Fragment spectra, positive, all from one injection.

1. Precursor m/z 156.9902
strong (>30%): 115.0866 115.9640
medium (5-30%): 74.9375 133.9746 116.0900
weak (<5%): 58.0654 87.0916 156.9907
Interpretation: Reads as inorganic or metal-containing ion. This scan alone may not settle the call. It comes off at 12.0 min.

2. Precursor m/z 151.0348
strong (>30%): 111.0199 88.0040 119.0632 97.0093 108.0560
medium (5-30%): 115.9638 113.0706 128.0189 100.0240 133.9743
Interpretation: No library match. No formula scored well. It comes off at 12.0 min.

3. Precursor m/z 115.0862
strong (>30%): 115.0865 [C5H11N2O+ (precursor)]
medium (5-30%): 58.0654 [C3H8N+ (C2H3NO lost)] 87.0916 [C4H11N2+ (CO lost)]
weak (<5%): 71.0291 56.0498 [C3H6N+ (C2H5NO lost)] 80.0344
Interpretation: [M+H]+ of C5H10N2O; best candidate, uncertain: 1,3-Dimethyl-2-imidazolidinone, CN1CCN(C)C1=O. It comes off at 12.0 min.
Possible structures for C5H10N2O [M+H]+ (probability): 1,3-Dimethyl-2-imidazolidinone, CN1CCN(C)C1=O: 0.68; 1-methylpiperazin-2-one, CN1CCNCC1=O: 0.07; none of these: 0.25

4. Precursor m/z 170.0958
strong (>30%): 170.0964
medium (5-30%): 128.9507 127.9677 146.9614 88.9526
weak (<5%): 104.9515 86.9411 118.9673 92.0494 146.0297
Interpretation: Ion formula probably C12H12N+. This scan alone may not settle the call. It comes off at 12.0 min.

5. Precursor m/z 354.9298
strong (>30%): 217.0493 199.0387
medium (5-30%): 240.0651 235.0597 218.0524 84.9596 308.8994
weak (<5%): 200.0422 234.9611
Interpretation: Reads as inorganic or metal-containing ion. This scan alone may not settle the call. It comes off at 12.1 min.

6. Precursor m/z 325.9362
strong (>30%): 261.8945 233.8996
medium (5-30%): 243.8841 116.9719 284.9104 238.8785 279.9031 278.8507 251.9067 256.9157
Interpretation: Reads as inorganic or metal-containing ion. It comes off at 12.1 min.

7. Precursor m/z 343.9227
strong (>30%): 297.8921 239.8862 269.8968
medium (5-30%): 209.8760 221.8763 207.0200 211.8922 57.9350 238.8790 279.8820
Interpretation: Reads as inorganic or metal-containing ion. It comes off at 12.1 min.

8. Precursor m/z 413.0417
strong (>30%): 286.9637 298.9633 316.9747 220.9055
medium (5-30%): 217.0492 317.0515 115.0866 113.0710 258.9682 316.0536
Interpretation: Reads as inorganic or metal-containing ion. It comes off at 12.1 min.

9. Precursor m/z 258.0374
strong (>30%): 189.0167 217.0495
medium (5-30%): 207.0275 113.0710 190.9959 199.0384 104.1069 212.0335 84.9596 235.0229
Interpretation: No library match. No formula scored well. By mass alone: 113.0710 C5H9N2O+. It comes off at 12.1 min.

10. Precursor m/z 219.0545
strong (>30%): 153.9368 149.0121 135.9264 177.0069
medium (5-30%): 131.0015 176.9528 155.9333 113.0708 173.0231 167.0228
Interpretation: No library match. No formula scored well. By mass alone: 113.0708 C5H9N2O+. It comes off at 12.1 min.

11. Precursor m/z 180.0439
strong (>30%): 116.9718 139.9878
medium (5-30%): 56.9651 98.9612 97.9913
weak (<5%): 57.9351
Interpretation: Reads as inorganic or metal-containing ion. It comes off at 12.1 min.

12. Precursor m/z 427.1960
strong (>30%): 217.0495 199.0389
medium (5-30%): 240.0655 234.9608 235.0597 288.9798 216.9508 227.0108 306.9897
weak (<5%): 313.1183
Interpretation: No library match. Formula candidates: C22H27N4O5+ (score 0.20, explains 50%). It comes off at 12.1 min.

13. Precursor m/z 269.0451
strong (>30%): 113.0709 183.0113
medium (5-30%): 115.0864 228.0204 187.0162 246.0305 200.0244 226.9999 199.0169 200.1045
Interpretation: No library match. No formula scored well. Losses from the precursor: C3H6 to 226.9999. By mass alone: 115.0864 C5H11N2O+, 113.0709 C5H9N2O+. It comes off at 12.1 min.

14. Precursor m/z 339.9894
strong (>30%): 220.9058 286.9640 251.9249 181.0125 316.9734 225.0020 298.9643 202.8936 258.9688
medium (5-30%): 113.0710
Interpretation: Reads as inorganic or metal-containing ion. It comes off at 12.1 min.

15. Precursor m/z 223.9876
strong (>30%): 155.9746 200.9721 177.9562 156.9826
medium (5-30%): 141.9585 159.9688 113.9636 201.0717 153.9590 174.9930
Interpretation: Reads as inorganic or metal-containing ion. It comes off at 12.1 min.

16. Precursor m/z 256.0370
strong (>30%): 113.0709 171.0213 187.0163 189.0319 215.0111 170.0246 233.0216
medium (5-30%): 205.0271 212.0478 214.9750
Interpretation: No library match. No formula scored well. Losses from the precursor: CO2 to 212.0478. By mass alone: 113.0709 C5H9N2O+. It comes off at 12.2 min.

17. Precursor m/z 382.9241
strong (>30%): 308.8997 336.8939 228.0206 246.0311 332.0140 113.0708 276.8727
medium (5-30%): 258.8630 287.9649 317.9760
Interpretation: Reads as inorganic or metal-containing ion. It comes off at 12.2 min.

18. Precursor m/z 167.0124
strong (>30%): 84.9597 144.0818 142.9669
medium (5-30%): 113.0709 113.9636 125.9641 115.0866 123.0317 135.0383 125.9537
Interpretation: Reads as calcium adduct ion (CaC5H7N2O2+). It comes off at 12.2 min.

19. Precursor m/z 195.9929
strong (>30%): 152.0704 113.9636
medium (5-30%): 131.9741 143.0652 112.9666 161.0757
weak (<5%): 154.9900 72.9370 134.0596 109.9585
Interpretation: Reads as inorganic or metal-containing ion. This scan alone may not settle the call. It comes off at 12.2 min.

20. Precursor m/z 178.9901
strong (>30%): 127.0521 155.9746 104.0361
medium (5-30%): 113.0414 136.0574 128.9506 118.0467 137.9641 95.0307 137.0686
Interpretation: Reads as inorganic or metal-containing ion. It comes off at 12.2 min.

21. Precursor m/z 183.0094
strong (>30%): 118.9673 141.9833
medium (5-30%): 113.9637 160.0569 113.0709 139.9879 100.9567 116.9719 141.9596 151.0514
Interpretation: Reads as inorganic or metal-containing ion. It comes off at 12.2 min.

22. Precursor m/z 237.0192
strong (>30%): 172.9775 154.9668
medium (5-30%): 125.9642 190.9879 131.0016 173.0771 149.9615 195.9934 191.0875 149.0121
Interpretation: Reads as inorganic or metal-containing ion. It comes off at 12.2 min.

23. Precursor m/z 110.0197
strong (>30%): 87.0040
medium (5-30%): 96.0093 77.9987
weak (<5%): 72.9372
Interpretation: Reads as magnesium adduct ion (MgC2H4N3O+). It comes off at 12.2 min.

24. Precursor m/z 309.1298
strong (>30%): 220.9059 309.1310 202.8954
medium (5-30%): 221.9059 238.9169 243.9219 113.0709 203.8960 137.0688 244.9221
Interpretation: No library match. No formula scored well. By mass alone: 113.0709 C5H9N2O+. It comes off at 12.2 min.

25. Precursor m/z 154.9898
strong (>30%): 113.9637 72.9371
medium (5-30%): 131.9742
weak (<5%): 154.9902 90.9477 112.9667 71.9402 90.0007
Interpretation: Reads as inorganic or metal-containing ion. It comes off at 12.3 min.

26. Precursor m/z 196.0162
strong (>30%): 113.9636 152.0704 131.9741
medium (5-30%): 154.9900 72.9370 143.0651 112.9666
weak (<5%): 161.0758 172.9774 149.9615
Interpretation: Reads as iron adduct ion (FeC6H10N3O+). It comes off at 12.3 min.

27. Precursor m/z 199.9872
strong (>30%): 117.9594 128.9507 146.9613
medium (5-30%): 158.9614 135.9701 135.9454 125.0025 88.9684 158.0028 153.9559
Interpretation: Reads as inorganic or metal-containing ion. It comes off at 12.3 min.

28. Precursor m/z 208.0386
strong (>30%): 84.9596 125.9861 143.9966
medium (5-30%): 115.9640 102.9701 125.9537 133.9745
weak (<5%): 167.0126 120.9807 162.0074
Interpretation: Reads as calcium adduct ion (CaC7H10N3O2+). It comes off at 12.3 min.

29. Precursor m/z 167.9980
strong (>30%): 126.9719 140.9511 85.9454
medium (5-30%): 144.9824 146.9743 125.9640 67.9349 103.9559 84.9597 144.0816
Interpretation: Reads as inorganic or metal-containing ion. It comes off at 12.3 min.

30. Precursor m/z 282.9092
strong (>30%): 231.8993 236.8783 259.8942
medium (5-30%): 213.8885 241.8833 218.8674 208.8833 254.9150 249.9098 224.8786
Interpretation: Reads as inorganic or metal-containing ion. It comes off at 12.3 min.

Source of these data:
Source: Pan troglodytes
Instrument: Q Exactive
Method: LC-MS/MS, Q Exactive, DDA
Material: feces
Extract: 50% methanol
Dataset: LC-MS/MS metabolomes of fecal samples from zoo mammals
Tags: Feces
